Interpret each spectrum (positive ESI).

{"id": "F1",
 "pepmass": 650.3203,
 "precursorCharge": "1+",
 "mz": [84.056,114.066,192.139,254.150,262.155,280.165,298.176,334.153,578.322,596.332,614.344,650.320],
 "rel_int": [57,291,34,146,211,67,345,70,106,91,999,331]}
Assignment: Fragments with one fitting formula: 114.066 C4H8N3O+, 84.056 C3H6N3+. Retention time: 467 s.

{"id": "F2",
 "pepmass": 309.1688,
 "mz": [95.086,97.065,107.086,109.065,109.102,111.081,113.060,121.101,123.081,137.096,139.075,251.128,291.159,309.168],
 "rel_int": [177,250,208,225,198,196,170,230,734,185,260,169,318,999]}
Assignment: Mass differences fit H2O to 291.159. Fragments with one fitting formula: 113.060 C6H9O2+, 111.081 C7H11O+, 109.102 C8H13+, 109.065 C7H9O+, 107.086 C8H11+, 97.065 C6H9O+, 95.086 C7H11+. Retention time: 442 s.

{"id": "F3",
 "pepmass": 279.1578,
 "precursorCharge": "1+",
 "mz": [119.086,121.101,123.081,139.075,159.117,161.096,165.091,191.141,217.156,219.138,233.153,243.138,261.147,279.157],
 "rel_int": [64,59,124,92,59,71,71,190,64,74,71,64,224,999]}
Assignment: Mass differences fit H2O to 261.147, 2 H2O to 243.138, CH2O2 to 233.153, C2H4O2 to 219.138. Fragments with one fitting formula: 161.096 C11H13O+, 159.117 C12H15+, 119.086 C9H11+. Retention time: 413 s.

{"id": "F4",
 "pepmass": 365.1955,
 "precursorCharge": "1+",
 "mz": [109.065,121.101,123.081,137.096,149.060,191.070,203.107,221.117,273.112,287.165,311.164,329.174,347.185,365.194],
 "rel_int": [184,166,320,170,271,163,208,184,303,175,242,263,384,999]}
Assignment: Mass differences fit 2 H2O to 329.174, 3 H2O to 311.164. Fragments with one fitting formula: 109.065 C7H9O+. Retention time: 436 s.

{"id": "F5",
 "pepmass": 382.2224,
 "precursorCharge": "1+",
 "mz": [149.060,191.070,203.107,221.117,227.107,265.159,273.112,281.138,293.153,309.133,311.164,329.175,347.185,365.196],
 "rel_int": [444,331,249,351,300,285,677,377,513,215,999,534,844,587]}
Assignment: C20H32NO6+; most likely C20H28O6 as [M+NH4]+. No structure assigned. Retention time: 429 s.

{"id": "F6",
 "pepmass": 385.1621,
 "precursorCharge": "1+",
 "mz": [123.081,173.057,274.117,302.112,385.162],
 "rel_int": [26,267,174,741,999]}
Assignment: Tentative composition C20H26NaO6+. Estimated probability 0.73. Retention time: 413 s.
Peak assignments: m/z 173.057 C9H10NaO2+; m/z 274.117 C14H19NaO4+•; m/z 302.112 C15H19NaO5+•; m/z 385.162 C20H26NaO6+ precursor

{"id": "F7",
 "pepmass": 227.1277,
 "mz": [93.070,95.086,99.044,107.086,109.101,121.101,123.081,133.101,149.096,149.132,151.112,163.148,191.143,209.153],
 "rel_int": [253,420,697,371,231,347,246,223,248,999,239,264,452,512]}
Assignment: C12H19O4+; most likely C12H18O4 as [M+H]+. No structure assigned. Estimated probability 0.80. Retention time: 448 s.
Peak assignments: m/z 93.070 C7H9+; m/z 95.086 C7H11+; m/z 99.044 C5H7O2+; m/z 107.086 C8H11+; m/z 109.101 C8H13+; m/z 149.132 C11H17+; m/z 151.112 C10H15O+

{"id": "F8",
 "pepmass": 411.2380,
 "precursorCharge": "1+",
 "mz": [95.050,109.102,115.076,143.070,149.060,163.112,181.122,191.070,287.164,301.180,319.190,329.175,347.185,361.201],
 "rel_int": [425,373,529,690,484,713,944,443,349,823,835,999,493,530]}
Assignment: Fragments with one fitting formula: 163.112 C11H15O+, 143.070 C7H11O3+, 115.076 C6H11O2+, 109.102 C8H13+, 95.050 C6H7O+. Retention time: 399 s.

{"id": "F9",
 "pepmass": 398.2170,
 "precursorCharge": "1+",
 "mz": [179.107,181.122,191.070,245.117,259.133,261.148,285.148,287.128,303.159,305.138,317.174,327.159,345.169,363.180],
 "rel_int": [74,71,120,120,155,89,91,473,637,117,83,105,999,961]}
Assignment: C20H32NO7+; most likely C20H28O7 as [M+NH4]+. No structure assigned. Retention time: 395 s.

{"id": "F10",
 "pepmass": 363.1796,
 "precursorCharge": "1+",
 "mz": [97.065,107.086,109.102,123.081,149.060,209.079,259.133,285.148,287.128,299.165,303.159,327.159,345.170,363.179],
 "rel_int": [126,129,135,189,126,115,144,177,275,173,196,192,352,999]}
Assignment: Mass differences fit H2O to 345.170, 2 H2O to 327.159, C2H4O2 to 303.159, CH2O2 + H2O to 299.165. Fragments with one fitting formula: 109.102 C8H13+, 107.086 C8H11+, 97.065 C6H9O+. Retention time: 449 s.

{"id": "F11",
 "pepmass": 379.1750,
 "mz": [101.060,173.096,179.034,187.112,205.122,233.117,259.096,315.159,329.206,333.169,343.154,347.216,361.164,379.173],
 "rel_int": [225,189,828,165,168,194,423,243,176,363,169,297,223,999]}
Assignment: C20H27O7+; most likely C20H26O7 as [M+H]+. No structure assigned. Estimated probability 0.81. Retention time: 364 s.
Peak assignments: m/z 101.060 C5H9O2+; m/z 173.096 C12H13O+; m/z 179.034 C9H7O4+; m/z 187.112 C13H15O+; m/z 205.122 C13H17O2+; m/z 259.096 C15H15O4+; m/z 343.154 C20H23O5+; m/z 379.173 C20H27O7+ precursor
Ranked candidates for C20H26O7 [M+H]+: Chaparrinone, CC1=CC(=O)C(O)C2(C)C1CC1OC(=O)CC3C(C)C(O)C4(O)OCC13C42 0.10; not listed 0.90

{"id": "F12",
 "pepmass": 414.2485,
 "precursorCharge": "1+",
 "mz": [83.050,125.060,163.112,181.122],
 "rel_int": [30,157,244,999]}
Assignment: C21H36NO7+; most likely C21H32O7 as [M+NH4]+. No structure assigned. Estimated probability 0.76. Retention time: 398 s.
Peak assignments: m/z 125.060 C7H9O2+; m/z 163.112 C11H15O+; m/z 181.122 C11H17O2+

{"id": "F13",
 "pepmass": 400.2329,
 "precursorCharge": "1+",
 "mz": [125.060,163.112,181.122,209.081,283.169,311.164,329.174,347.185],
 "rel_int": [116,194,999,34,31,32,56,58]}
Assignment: C20H34NO7+; most likely C20H30O7 as [M+NH4]+. No structure assigned. This scan alone may not settle the call. Estimated probability 0.87. Retention time: 369 s.
Peak assignments: m/z 125.060 C7H9O2+; m/z 163.112 C11H15O+; m/z 181.122 C11H17O2+

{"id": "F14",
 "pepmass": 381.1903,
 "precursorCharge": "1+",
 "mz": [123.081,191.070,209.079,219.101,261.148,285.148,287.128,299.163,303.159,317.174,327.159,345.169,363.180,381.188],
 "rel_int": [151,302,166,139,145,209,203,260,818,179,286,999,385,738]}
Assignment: Mass differences fit H2O to 363.180, 2 H2O to 345.169, 3 H2O to 327.159, CH2O2 + H2O to 317.174. Retention time: 356 s.

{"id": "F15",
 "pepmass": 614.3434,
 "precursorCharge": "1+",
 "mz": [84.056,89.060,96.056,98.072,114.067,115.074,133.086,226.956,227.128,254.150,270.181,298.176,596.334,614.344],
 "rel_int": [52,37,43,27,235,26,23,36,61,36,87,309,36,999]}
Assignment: Mass differences fit H2O to 596.334. Fragments with one fitting formula: 114.067 C4H8N3O+, 98.072 C4H8N3+, 96.056 C4H6N3+, 89.060 C4H9O2+, 84.056 C3H6N3+. Retention time: 389 s.

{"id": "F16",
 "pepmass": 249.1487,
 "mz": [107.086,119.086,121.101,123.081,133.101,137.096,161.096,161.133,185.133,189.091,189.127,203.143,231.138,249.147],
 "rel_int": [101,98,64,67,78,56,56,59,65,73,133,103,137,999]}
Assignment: Mass differences fit H2O to 231.138, CH2O2 to 203.143, C2H4O2 to 189.127, CH2O2 + H2O to 185.133. Candidate ion formulas, none certain: C15H21O3+ (93% of fragment height). If C15H21O3+: main product ions: 231.138 C15H19O2+, 203.143 C14H19O+, 189.127 C13H17O+, 189.091 C12H13O2+, 185.133 C14H17+, 161.133 C12H17+, 161.096 C11H13O+, 119.086 C9H11+, 107.086 C8H11+. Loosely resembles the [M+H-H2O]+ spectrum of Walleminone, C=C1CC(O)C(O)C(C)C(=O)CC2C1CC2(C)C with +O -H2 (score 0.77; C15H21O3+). Retention time: 443 s.

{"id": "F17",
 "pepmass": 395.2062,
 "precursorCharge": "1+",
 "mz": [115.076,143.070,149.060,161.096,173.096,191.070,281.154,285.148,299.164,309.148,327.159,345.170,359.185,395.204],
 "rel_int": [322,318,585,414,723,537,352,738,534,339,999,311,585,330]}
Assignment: C21H31O7+; most likely C21H30O7 as [M+H]+. No structure assigned. Estimated probability 0.95. Retention time: 402 s.
Peak assignments: m/z 115.076 C6H11O2+; m/z 143.070 C7H11O3+; m/z 149.060 C9H9O2+; m/z 161.096 C11H13O+; m/z 173.096 C12H13O+; m/z 191.070 C11H11O3+; m/z 281.154 C19H21O2+; m/z 299.164 C19H23O3+; m/z 345.170 C20H25O5+; m/z 359.185 C21H27O5+; m/z 395.204 C21H31O7+ precursor

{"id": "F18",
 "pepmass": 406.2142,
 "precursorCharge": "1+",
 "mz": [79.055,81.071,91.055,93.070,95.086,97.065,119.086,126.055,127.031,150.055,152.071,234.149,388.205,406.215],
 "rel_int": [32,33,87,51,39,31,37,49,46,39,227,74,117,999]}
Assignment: Mass differences fit H2O to 388.205. Candidate ion formulas, none certain: C22H33NO4P+ (96% of fragment height). The first would be C22H32NO4P as [M+H]+. If C22H33NO4P+: peaks explained: 388.205 C22H31NO3P+, 119.086 C9H11+, 97.065 C6H9O+, 95.086 C7H11+, 93.070 C7H9+, 91.055 C7H7+, 81.071 C6H9+, 79.055 C6H7+. Retention time: 386 s.

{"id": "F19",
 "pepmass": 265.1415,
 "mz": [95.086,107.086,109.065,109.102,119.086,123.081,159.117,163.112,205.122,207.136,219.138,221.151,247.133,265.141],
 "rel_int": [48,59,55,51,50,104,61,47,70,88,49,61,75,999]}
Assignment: Mass differences fit H2O to 247.133, CO2 to 221.151. Fragments with one fitting formula: 163.112 C11H15O+, 159.117 C12H15+, 109.102 C8H13+, 109.065 C7H9O+, 107.086 C8H11+, 95.086 C7H11+. Retention time: 429 s.

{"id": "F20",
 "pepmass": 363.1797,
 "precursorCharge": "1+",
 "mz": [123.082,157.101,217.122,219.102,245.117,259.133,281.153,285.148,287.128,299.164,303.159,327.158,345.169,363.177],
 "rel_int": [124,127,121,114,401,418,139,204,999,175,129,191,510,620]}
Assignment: Mass differences fit C2H4O2 to 303.159, CH2O2 + H2O to 299.164, C6H10O4 to 217.122. Retention time: 386 s.

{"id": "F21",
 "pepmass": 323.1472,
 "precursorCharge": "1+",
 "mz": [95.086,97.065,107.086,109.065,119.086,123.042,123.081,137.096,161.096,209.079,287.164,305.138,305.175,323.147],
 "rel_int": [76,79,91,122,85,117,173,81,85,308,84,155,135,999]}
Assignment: C15H24NaO6+; most likely C15H24O6 as [M+Na]+. No structure assigned. This scan alone may not settle the call. Estimated probability 0.89. Retention time: 365 s.
Peak assignments: m/z 95.086 C7H11+; m/z 97.065 C6H9O+; m/z 107.086 C8H11+; m/z 109.065 C7H9O+; m/z 119.086 C9H11+; m/z 123.042 C5H8NaO2+; m/z 161.096 C11H13O+; m/z 209.079 C9H14NaO4+; m/z 323.147 C15H24NaO6+ precursor

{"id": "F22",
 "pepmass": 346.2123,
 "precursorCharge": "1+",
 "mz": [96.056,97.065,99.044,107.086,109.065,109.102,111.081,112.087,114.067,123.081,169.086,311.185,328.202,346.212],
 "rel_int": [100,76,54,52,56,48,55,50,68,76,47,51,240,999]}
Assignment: Mass differences fit H2O to 328.202. Fragments with one fitting formula: 114.067 C4H8N3O+, 112.087 C5H10N3+, 111.081 C7H11O+, 109.102 C8H13+, 109.065 C7H9O+, 107.086 C8H11+, 99.044 C5H7O2+, 97.065 C6H9O+, 96.056 C4H6N3+. Retention time: 406 s.

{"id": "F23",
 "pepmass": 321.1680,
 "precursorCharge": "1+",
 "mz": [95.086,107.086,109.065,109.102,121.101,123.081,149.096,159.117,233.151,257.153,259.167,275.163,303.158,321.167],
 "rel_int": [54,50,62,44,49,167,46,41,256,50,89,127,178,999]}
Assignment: Tentative composition C16H26NaO5+. This scan alone may not settle the call. Estimated probability 0.69. Retention time: 423 s.
Peak assignments: m/z 95.086 C7H11+; m/z 107.086 C8H11+; m/z 109.065 C7H9O+; m/z 109.102 C8H13+; m/z 159.117 C12H15+; m/z 233.151 C13H22NaO2+; m/z 259.167 C15H24NaO2+; m/z 275.163 C15H24NaO3+; m/z 303.158 C16H24NaO4+; m/z 321.167 C16H26NaO5+ precursor

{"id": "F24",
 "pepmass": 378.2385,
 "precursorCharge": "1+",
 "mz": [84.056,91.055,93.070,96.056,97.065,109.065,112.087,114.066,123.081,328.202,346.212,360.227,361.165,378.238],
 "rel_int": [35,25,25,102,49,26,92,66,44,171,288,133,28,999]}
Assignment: Tentative composition C20H32N3O4+. Estimated probability 0.82. Retention time: 358 s.
Peak assignments: m/z 84.056 C3H6N3+; m/z 91.055 C7H7+; m/z 93.070 C7H9+; m/z 96.056 C4H6N3+; m/z 97.065 C6H9O+; m/z 109.065 C7H9O+; m/z 112.087 C5H10N3+; m/z 114.066 C4H8N3O+; m/z 328.202 C19H26N3O2+; m/z 346.212 C19H28N3O3+; m/z 378.238 C20H32N3O4+ precursor

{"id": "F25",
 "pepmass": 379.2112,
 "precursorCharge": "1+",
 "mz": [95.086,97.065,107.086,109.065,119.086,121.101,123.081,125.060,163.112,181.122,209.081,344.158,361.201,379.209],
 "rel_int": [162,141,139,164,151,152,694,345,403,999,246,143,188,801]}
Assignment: Mass differences fit H2O to 361.201. Fragments with one fitting formula: 125.060 C7H9O2+, 119.086 C9H11+, 109.065 C7H9O+, 107.086 C8H11+, 97.065 C6H9O+, 95.086 C7H11+. Retention time: 445 s.

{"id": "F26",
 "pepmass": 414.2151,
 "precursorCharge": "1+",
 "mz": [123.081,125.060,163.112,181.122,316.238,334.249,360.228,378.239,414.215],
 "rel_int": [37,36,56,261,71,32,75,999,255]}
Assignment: Mass differences fit HCl to 378.239. Fragments with one fitting formula: 163.112 C11H15O+. Retention time: 439 s.

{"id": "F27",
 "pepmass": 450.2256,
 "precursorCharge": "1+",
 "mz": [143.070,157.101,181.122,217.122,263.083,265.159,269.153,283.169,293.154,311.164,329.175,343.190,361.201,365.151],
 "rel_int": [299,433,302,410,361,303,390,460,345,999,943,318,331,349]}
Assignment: Likely calcium adduct ion: CaC18H38N2O8+. Estimated probability 0.58. Retention time: 431 s.

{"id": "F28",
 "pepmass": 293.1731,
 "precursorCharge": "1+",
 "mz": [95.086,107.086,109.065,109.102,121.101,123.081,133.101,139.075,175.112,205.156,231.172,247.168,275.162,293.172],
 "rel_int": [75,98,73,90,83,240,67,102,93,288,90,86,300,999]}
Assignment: C15H26NaO4+; most likely C15H26O4 as [M+Na]+. No structure assigned. This scan alone may not settle the call. Estimated probability 0.75. Retention time: 457 s.
Peak assignments: m/z 95.086 C7H11+; m/z 107.086 C8H11+; m/z 109.065 C7H9O+; m/z 109.102 C8H13+; m/z 139.075 C8H11O2+; m/z 175.112 C12H15O+; m/z 205.156 C12H22NaO+; m/z 231.172 C14H24NaO+; m/z 247.168 C14H24NaO2+; m/z 275.162 C15H24NaO3+; m/z 293.172 C15H26NaO4+ precursor

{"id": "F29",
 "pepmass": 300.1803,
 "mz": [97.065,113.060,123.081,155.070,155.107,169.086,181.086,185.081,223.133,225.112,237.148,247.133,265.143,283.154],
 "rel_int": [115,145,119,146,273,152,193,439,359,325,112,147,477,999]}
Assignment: C15H26NO5+; most likely C15H22O5 as [M+NH4]+. No structure assigned. Estimated probability 0.96. Retention time: 384 s.
Peak assignments: m/z 97.065 C6H9O+; m/z 113.060 C6H9O2+; m/z 155.070 C8H11O3+; m/z 155.107 C9H15O2+; m/z 169.086 C9H13O3+; m/z 181.086 C10H13O3+; m/z 185.081 C9H13O4+; m/z 223.133 C13H19O3+; m/z 225.112 C12H17O4+; m/z 237.148 C14H21O3+; m/z 247.133 C15H19O3+; m/z 265.143 C15H21O4+

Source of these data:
Source given for the study: environmental samples
Mass spectrometer: Q Exactive
Sample metadata: material: seawater dissolved organic matter; method: positive mode; extract: PPL solid-phase extraction
Dataset: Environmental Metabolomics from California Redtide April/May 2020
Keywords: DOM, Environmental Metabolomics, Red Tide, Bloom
